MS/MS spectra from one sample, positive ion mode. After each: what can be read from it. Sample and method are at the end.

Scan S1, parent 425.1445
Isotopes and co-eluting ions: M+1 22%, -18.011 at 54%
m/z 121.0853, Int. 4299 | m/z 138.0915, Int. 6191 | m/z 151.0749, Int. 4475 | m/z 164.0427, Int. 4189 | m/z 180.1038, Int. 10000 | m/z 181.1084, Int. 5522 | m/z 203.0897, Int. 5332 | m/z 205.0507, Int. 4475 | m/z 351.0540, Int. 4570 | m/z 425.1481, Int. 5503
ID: Best ion formula, uncertain: C20H25O10+. A better scan would help confirm this. Some main peaks are unassigned, so the spectrum may be mixed. It comes off at 242 s. Energy setting: 15.

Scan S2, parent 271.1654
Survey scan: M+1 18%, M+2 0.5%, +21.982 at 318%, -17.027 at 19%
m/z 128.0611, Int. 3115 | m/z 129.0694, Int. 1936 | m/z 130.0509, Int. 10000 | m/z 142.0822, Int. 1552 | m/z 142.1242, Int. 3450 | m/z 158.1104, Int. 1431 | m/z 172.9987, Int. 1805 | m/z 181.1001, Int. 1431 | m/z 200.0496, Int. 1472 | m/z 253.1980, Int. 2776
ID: The ion is C13H23N2O4+. A better scan would help confirm this. Some main peaks are unassigned, so the spectrum may be mixed. It comes off at 256 s. Energy setting: 15.

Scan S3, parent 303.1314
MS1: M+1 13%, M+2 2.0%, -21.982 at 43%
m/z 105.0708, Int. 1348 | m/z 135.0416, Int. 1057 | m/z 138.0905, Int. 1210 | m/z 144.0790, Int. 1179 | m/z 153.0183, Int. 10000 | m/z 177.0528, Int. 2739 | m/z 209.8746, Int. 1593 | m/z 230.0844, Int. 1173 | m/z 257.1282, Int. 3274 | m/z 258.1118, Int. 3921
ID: Best ion formula, uncertain: C14H20N2NaO4+. Another ion of the same compound would help confirm this. Estimated probability 0.87. It comes off at 278 s. Energy setting: 15.
Assigned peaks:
- 258.1118: C13H17NNaO3+ (loss of CH3NO)
- 257.1282: C13H18N2NaO2+ (loss of CH2O2)
- 177.0528: C8H10NaO3+
- 153.0183: C7H5O4+
- 144.0790: C8H11NNa+
- 105.0708: C8H9+

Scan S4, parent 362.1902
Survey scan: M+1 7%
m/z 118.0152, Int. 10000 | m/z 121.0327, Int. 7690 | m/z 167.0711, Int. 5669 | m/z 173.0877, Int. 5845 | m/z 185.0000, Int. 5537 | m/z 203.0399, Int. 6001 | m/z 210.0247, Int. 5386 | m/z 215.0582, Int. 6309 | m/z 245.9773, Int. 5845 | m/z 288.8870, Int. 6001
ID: Unknown. It comes off at 219 s. Energy setting: 15.

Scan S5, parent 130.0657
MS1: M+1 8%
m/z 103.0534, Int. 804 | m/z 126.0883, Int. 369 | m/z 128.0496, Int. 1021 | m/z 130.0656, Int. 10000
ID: Best ion formula, uncertain: C9H8N+. It comes off at 264 s. Energy setting: 15.

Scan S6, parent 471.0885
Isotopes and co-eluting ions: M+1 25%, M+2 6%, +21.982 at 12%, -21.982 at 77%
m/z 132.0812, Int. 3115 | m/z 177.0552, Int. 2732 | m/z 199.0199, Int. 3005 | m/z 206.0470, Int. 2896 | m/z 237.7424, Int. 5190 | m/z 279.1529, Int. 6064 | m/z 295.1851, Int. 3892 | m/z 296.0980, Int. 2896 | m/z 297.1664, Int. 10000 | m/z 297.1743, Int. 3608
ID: Best ion formula, uncertain: C21H20NaO11+. A better scan would help confirm this. Some main peaks are unassigned, so the spectrum may be mixed. It comes off at 227 s. Energy setting: 15.

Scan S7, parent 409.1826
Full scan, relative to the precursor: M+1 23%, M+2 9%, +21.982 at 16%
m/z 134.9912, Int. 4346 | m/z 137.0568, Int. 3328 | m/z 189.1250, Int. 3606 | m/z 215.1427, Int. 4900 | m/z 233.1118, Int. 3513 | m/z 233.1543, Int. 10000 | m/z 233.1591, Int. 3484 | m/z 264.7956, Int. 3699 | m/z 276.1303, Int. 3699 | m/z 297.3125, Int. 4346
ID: The ion is C19H30NaO8+. A better scan would help confirm this. Some main peaks are unassigned, so the spectrum may be mixed. It comes off at 270 s. Energy setting: 15.

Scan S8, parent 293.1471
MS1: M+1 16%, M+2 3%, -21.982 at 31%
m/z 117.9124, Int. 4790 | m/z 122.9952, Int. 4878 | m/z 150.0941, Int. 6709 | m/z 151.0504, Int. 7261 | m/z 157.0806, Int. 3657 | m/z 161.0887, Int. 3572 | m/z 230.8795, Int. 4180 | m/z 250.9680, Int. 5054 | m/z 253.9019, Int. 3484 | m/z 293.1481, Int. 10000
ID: Best ion formula, uncertain: C13H22N2NaO4+. Another ion of the same compound would help confirm this. Some main peaks are unassigned, so the spectrum may be mixed. It comes off at 255 s. Energy setting: 15.

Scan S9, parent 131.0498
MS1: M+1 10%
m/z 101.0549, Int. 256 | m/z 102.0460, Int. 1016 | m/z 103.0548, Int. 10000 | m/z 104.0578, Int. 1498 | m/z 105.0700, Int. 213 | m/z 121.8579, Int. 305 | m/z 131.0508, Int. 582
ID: The ion is C9H7O+. A better scan would help confirm this. Estimated probability 0.98. It comes off at 231 s. Energy setting: 15.
Assigned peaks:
- 131.0508: C9H7O+ (precursor)
- 103.0548: C8H7+ (loss of CO)
Structure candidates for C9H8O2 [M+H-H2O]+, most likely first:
- Cinnamic acid, O=C(O)C=Cc1ccccc1 0.30
- other 0.70

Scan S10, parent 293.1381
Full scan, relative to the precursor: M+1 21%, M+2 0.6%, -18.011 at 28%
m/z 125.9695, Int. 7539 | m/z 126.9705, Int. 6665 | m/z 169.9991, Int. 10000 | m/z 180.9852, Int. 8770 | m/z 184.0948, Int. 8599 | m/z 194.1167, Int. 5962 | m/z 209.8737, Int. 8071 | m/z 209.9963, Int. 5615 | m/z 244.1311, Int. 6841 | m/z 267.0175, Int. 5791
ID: Best ion formula, uncertain: C16H21O5+. A better scan would help confirm this. Some main peaks are unassigned, so the spectrum may be mixed. It comes off at 278 s. Energy setting: 15.

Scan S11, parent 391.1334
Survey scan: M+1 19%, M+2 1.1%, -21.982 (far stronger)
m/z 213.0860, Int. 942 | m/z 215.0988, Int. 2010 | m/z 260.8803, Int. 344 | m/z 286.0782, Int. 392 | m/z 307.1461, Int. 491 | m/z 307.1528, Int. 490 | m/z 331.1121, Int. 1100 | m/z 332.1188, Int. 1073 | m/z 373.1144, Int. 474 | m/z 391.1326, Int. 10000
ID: Losses from the precursor: C2H4O2 to 331.1121. It comes off at 272 s. Energy setting: 15.

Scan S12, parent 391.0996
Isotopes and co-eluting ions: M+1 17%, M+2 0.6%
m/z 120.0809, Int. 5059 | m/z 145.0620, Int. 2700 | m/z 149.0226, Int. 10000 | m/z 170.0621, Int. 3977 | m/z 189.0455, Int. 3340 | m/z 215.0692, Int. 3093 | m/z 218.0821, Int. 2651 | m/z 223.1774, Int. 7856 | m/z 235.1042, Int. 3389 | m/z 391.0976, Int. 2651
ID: Losses from the precursor: C6H8O6 to 215.0692. Small ions: 120.0809 C8H10N+. It comes off at 217 s. Energy setting: 15.

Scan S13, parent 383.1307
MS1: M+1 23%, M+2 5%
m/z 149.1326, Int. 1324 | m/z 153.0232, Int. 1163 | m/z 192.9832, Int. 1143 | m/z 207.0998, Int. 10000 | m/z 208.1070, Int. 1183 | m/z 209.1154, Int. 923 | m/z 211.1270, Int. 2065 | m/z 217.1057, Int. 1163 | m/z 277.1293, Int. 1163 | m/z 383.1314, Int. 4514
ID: Best ion formula, uncertain: C16H24NaO9+. Estimated probability 0.60. It comes off at 225 s. Energy setting: 15.
Assigned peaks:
- 383.1314: C16H24NaO9+ (precursor)
- 277.1293: C12H21O7+
- 209.1154: C10H18NaO3+
- 207.0998: C10H16NaO3+
- 149.1326: C11H17+

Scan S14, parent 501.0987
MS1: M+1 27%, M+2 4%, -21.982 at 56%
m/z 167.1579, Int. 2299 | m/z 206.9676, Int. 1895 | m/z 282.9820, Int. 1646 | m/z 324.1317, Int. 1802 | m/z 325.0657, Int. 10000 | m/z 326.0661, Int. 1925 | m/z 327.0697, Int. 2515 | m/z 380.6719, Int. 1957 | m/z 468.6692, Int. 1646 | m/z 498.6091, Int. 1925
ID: Best ion formula, uncertain: C22H22NaO12+. A better scan would help confirm this. It comes off at 280 s. Energy setting: 15.

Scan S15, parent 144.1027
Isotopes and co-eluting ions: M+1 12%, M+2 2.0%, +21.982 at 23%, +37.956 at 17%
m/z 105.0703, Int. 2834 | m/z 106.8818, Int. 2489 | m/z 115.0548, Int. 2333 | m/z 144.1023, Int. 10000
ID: Best ion formula, uncertain: C7H14NO2+. It comes off at 241 s. Energy setting: 15.

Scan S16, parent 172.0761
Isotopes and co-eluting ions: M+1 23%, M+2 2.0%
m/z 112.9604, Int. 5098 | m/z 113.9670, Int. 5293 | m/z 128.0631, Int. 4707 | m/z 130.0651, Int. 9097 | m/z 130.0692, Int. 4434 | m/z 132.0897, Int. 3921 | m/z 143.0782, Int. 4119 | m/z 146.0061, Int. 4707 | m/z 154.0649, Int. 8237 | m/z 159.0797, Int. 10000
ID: The ion is C11H10NO+. A better scan would help confirm this. Some main peaks are unassigned, so the spectrum may be mixed. It comes off at 225 s. Energy setting: 15.

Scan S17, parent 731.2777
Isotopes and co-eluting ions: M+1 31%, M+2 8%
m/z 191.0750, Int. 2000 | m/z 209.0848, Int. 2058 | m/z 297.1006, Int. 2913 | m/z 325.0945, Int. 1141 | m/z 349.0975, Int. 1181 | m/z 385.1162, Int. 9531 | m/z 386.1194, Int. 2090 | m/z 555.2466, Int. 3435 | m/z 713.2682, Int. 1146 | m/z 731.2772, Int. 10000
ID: Losses from the precursor: H2O to 713.2682, C6H8O6 to 555.2466. Ranked ion formulas (unconfirmed): C30H53O16P2+ (score 0.44, explains 100%). It comes off at 260 s. Energy setting: 15.

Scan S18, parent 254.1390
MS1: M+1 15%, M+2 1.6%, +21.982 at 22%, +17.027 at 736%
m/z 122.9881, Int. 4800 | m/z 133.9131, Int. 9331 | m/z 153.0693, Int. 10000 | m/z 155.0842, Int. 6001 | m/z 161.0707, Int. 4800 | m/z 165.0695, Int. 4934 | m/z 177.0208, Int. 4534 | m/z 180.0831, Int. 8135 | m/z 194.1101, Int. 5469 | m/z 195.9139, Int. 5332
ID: The ion is C13H20NO4+. Another ion of the same compound would help confirm this. Some main peaks are unassigned, so the spectrum may be mixed. It comes off at 265 s. Energy setting: 15.

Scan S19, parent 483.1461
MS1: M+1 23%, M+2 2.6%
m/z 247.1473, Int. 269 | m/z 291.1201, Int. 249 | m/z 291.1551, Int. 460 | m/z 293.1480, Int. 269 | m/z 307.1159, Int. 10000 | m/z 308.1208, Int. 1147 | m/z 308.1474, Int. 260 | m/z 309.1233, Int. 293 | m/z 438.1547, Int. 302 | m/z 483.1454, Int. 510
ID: Best ion formula, uncertain: C20H28NaO12+. Estimated probability 0.76. It comes off at 223 s. Energy setting: 15.
Assigned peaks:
- 483.1454: C20H28NaO12+ (precursor)
- 307.1159: C14H20NaO6+
- 291.1551: C15H24NaO4+

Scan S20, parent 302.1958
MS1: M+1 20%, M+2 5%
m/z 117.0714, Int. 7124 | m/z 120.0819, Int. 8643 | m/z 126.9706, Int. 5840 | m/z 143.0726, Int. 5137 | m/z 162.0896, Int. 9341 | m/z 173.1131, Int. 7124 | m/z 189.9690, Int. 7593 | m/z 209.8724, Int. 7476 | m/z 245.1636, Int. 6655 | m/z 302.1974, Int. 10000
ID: Best ion formula, uncertain: C15H28NO5+. Another ion of the same compound would help confirm this. Some main peaks are unassigned, so the spectrum may be mixed. It comes off at 216 s. Energy setting: 15.

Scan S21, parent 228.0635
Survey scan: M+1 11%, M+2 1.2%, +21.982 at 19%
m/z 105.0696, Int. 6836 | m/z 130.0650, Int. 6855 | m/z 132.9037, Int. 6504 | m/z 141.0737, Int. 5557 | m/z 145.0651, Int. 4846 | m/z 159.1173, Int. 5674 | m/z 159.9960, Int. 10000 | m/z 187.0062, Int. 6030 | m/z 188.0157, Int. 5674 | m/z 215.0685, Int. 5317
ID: Unassigned. It comes off at 232 s. Energy setting: 15.

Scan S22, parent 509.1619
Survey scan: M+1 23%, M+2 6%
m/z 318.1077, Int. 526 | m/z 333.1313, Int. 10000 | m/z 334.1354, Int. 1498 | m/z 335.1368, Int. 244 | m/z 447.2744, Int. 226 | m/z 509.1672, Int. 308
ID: Best ion formula, uncertain: C22H30NaO12+. A better scan would help confirm this. Estimated probability 0.70. It comes off at 247 s. Energy setting: 15.
Assigned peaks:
- 509.1672: C22H30NaO12+ (precursor)
- 333.1313: C16H22NaO6+

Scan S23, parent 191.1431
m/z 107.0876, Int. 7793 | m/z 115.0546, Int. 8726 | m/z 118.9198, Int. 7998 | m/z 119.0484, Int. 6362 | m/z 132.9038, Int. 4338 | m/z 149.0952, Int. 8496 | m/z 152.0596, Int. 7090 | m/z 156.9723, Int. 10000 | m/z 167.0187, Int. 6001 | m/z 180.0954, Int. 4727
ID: No annotation. The spectrum may be mixed. It comes off at 221 s. Energy setting: 15.

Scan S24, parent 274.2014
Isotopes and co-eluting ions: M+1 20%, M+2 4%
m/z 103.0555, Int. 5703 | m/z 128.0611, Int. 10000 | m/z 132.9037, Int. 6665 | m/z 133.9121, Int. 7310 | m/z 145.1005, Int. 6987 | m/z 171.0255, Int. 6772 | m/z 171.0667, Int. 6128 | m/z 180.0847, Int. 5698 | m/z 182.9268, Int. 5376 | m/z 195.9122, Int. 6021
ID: Unassigned. It comes off at 247 s. Energy setting: 15.

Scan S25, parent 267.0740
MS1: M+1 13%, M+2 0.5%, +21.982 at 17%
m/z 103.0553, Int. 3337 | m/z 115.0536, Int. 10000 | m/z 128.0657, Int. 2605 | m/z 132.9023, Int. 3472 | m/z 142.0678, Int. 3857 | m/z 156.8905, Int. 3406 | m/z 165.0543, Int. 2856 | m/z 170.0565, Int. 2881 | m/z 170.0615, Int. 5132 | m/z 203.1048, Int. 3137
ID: Best ion formula, uncertain: C13H12N2NaO3+. A better scan would help confirm this. Some main peaks are unassigned, so the spectrum may be mixed. It comes off at 219 s. Energy setting: 15.

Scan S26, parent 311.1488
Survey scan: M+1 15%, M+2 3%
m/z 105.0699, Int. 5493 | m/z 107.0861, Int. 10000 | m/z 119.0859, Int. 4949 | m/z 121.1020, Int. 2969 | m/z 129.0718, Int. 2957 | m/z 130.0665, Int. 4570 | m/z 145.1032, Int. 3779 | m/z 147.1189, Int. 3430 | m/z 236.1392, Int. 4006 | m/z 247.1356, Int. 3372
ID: Ion C16H23O6+, likely [M+H]+ of C16H22O6; structure open. Estimated probability 0.86. It comes off at 260 s. Energy setting: 15.
Assigned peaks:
- 121.1020: C9H13+
- 119.0859: C9H11+
- 107.0861: C8H11+
- 105.0699: C8H9+

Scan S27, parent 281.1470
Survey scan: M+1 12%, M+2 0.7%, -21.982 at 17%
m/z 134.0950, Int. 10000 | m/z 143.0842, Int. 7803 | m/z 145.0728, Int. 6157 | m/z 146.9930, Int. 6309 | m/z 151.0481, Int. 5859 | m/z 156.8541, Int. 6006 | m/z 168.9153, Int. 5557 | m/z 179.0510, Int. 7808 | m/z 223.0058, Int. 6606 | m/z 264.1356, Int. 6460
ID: Best ion formula, uncertain: C12H22N2NaO4+. Another ion of the same compound would help confirm this. Some main peaks are unassigned, so the spectrum may be mixed. It comes off at 216 s. Energy setting: 15.

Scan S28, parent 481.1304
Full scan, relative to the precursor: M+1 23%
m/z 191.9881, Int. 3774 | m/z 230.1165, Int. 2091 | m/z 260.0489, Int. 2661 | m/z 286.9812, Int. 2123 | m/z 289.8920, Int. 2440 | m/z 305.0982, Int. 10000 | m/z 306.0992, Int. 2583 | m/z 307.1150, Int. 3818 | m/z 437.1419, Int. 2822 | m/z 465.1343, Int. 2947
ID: Losses from the precursor: CO2 to 437.1419, C6H8O6 to 305.0982. It comes off at 228 s. Energy setting: 15.

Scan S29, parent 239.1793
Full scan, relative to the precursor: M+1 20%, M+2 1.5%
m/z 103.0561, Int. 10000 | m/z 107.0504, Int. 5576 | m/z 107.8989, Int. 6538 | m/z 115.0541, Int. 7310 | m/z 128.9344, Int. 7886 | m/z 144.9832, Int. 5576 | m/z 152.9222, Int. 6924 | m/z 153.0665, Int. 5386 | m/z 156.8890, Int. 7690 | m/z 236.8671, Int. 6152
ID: Best ion formula, uncertain: C18H23+. A better scan would help confirm this. Some main peaks are unassigned, so the spectrum may be mixed. It comes off at 285 s. Energy setting: 15.

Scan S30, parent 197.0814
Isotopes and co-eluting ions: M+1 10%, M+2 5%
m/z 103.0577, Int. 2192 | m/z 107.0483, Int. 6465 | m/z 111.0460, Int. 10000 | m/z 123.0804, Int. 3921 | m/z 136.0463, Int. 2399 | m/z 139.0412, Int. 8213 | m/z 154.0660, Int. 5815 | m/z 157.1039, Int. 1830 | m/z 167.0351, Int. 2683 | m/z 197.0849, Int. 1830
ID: Best ion formula, uncertain: C10H13O4+. Some main peaks are unassigned, so the spectrum may be mixed. It comes off at 248 s. Energy setting: 15.

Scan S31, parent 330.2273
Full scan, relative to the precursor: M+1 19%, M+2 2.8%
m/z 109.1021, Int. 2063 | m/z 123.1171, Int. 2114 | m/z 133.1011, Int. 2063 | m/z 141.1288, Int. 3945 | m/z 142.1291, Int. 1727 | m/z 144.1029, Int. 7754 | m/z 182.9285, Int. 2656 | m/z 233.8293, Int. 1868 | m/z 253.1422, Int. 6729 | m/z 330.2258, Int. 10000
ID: Best ion formula, uncertain: C17H32NO5+. It comes off at 283 s. Energy setting: 15.

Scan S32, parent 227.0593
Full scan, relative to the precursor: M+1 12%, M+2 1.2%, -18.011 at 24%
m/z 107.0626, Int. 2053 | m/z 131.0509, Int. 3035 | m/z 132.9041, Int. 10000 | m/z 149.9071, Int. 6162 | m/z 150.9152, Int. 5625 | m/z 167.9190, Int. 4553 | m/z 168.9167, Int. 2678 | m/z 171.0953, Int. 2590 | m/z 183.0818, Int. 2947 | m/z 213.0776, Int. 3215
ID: Best ion formula, uncertain: C8H11N4O2S+. A better scan would help confirm this. Some main peaks are unassigned, so the spectrum may be mixed. It comes off at 252 s. Energy setting: 15.

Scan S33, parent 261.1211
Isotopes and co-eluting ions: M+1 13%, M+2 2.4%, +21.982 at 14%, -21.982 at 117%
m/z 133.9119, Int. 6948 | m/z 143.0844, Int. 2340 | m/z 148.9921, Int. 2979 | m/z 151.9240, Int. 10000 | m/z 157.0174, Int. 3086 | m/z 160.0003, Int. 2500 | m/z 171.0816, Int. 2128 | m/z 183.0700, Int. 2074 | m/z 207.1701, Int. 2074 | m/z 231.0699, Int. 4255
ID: Best ion formula, uncertain: C12H18N2NaO3+. Another ion of the same compound would help confirm this. Some main peaks are unassigned, so the spectrum may be mixed. It comes off at 252 s. Energy setting: 15.

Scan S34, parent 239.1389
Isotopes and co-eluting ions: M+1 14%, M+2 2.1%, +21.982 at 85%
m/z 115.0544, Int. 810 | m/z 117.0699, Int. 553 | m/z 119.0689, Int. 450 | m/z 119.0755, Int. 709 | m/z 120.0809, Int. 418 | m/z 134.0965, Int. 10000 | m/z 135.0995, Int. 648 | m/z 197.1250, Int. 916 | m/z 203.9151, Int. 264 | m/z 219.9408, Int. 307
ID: Ion C12H19N2O3+, likely [M+H]+ of C12H18N2O3; structure open. A better scan would help confirm this. Estimated probability 0.77. It comes off at 251 s. Energy setting: 15.
Assigned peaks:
- 134.0965: C9H12N+
- 120.0809: C8H10N+
- 117.0699: C9H9+
- 115.0544: C9H7+

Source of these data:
Acquired on: Waters SYNAPT G2-S
